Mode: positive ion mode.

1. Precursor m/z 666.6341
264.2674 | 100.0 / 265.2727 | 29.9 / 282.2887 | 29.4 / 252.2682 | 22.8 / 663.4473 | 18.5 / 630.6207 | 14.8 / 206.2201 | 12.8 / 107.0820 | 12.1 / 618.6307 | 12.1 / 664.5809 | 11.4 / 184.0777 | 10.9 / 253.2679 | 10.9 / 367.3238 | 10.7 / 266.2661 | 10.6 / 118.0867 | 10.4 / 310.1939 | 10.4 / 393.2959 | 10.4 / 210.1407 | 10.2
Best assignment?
Losses from the precursor: CH4S to 618.6307. Fragments with one fitting formula: 118.0867 C5H12NO2+, 107.0820 C3H11N2O2+. RT = 10.0 min

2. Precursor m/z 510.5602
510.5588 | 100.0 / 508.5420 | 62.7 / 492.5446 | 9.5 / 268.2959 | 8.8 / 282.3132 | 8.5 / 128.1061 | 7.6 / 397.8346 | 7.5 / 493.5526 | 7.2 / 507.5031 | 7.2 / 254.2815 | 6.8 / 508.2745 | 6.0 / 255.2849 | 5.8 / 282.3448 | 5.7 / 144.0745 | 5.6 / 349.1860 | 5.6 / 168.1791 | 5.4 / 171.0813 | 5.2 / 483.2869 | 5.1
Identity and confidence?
Ion formula probably C34H72NO+. This scan alone may not settle the call. RT = 13.2 min

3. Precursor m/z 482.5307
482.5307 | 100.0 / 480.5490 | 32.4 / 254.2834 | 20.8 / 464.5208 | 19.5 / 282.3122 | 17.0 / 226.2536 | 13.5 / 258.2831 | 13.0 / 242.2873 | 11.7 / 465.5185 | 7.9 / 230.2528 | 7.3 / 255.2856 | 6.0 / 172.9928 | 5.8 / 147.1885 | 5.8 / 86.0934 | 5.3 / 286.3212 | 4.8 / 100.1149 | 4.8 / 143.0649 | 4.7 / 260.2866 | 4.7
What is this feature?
Ion formula probably C32H68NO+. This scan alone may not settle the call. RT = 9.5 min

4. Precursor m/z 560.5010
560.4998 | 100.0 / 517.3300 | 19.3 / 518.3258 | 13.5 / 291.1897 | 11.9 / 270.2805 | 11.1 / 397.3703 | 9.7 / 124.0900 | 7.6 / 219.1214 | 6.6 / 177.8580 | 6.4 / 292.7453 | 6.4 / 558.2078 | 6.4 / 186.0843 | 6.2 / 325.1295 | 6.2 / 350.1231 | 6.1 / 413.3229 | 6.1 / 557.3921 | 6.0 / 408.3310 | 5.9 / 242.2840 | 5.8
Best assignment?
Ion formula probably C34H67NNaO3+. Another ion of the same compound would help confirm this. RT = 8.9 min

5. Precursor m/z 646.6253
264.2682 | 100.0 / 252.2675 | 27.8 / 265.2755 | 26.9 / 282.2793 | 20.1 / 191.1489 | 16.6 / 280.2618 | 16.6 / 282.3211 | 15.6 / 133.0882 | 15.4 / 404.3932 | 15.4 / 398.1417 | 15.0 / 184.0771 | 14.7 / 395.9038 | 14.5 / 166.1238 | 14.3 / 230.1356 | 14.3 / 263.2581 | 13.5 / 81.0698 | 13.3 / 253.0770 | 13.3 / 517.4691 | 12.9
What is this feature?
Fragments with one fitting formula: 81.0698 C6H9+. RT = 10.6 min

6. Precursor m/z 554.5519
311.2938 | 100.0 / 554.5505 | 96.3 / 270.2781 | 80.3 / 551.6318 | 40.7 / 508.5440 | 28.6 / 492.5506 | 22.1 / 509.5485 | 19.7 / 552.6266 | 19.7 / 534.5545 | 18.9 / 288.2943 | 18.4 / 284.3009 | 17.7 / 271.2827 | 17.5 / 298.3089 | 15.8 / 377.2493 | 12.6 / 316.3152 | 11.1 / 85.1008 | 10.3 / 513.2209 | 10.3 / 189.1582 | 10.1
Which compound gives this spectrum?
Ion formula probably C35H72NO3+. RT = 12.2 min

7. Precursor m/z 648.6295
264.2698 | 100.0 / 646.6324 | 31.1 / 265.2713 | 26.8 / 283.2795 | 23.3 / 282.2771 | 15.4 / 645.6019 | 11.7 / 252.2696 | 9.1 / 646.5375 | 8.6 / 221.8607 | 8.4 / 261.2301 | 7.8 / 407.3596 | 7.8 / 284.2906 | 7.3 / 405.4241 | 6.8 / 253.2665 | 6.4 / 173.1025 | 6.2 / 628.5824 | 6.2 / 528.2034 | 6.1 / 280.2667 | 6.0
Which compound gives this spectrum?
Ion C42H82NO3+, likely [M+H]+ of C42H81NO3; structure open. RT = 12.0 min

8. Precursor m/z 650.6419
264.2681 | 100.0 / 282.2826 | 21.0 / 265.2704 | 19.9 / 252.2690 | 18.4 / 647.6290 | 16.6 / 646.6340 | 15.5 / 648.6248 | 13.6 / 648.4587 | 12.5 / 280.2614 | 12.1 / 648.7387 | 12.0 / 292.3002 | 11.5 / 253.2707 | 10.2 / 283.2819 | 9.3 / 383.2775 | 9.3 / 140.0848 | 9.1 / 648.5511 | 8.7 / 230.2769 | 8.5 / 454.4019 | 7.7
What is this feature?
A weak lead: Cer 42:1;O2, C42H83NO3, [M+H]+. RT = 12.6 min

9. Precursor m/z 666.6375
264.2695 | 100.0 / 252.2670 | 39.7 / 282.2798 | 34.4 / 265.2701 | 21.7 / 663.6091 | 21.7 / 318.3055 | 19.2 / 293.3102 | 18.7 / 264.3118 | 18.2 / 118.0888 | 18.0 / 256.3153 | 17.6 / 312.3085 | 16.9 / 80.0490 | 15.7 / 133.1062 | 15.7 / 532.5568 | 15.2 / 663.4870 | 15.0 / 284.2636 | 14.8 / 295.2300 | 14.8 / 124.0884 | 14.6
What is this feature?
A weak lead: Cer 42:1;O3, C42H83NO4, [M+H]+. Much of the strong signal is not assigned to this ion. RT = 10.1 min

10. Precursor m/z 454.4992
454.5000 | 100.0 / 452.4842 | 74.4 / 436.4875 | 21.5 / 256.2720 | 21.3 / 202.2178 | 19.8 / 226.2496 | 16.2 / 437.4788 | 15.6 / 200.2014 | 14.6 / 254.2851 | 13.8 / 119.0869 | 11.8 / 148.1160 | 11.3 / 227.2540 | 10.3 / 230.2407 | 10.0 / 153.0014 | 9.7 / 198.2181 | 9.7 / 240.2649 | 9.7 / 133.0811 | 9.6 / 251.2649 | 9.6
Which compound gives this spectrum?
Ion formula probably C30H64NO+. RT = 12.9 min

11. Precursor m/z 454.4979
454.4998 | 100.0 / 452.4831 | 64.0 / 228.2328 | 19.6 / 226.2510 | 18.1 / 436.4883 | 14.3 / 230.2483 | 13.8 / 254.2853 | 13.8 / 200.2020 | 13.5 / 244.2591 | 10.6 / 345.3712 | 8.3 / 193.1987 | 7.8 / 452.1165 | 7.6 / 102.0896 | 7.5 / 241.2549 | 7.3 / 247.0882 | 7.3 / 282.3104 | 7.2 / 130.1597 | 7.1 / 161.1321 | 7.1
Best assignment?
Ion formula probably C30H64NO+. RT = 12.8 min

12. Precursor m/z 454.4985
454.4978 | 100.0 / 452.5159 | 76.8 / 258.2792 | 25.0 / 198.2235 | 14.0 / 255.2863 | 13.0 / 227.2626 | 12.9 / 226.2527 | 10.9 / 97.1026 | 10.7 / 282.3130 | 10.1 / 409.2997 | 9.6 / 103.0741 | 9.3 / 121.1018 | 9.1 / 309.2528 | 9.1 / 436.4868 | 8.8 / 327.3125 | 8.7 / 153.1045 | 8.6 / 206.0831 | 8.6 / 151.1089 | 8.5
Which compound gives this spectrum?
Ion formula probably C30H64NO+. This scan alone may not settle the call. RT = 11.0 min

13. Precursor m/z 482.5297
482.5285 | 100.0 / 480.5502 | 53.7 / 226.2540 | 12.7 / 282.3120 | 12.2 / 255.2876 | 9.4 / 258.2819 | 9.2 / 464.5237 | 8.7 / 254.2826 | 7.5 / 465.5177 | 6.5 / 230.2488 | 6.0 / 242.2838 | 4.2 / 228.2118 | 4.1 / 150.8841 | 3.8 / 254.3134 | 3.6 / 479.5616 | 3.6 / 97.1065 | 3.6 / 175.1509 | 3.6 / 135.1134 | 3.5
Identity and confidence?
Ion formula C32H68NO+; adduct and structure open. This scan alone may not settle the call. RT = 12.7 min

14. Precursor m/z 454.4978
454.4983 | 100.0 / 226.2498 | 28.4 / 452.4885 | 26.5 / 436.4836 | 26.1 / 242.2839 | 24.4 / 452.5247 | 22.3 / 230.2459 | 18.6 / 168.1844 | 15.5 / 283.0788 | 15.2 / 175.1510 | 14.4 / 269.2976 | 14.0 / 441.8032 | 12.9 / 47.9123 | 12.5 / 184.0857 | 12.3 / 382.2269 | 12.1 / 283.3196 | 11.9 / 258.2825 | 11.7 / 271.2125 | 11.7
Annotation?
Ion formula probably C30H64NO+. Much of the strong signal is not assigned to this ion. RT = 13.1 min

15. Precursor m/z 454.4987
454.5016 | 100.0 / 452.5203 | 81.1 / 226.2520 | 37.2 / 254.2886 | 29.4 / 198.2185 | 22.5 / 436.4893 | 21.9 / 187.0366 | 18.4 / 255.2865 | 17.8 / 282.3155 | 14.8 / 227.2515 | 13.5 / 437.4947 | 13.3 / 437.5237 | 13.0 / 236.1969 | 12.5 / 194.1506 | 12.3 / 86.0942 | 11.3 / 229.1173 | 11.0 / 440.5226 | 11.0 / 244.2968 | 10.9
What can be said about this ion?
Ion formula probably C30H64NO+. This scan alone may not settle the call. Much of the strong signal is not assigned to this ion. RT = 11.5 min

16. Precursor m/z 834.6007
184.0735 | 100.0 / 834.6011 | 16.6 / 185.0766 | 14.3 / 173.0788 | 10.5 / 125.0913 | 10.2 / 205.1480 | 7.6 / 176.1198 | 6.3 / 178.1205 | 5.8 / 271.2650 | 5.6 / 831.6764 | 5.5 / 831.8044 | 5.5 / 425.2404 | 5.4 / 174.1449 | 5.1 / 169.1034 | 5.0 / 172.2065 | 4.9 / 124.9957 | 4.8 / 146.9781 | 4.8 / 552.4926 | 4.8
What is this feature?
Probably PC 40:6, C48H84NO8P, as [M+H]+. RT = 11.8 min.
Annotated peaks: 172.2065 C11H26N+; 271.2650 C17H35O2+; 834.6011 C48H85NO8P+ precursor

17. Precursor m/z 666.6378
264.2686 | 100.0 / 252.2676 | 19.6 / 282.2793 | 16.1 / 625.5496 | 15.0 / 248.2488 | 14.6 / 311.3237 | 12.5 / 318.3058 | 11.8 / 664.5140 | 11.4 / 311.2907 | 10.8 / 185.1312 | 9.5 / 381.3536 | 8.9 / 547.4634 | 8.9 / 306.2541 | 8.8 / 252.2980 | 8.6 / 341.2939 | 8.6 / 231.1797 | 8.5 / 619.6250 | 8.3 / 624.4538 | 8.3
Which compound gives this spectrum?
Probably Cer 42:1;O3, C42H83NO4, as [M+H]+. RT = 10.7 min.
Annotated peaks: 264.2686 C18H34N+; 282.2793 C18H36NO+

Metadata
Source given for the study: Homo sapiens
Instrument: maXis
Sample: material: fermented food; food sample: FF5
Project: CF Sputum vs. Food
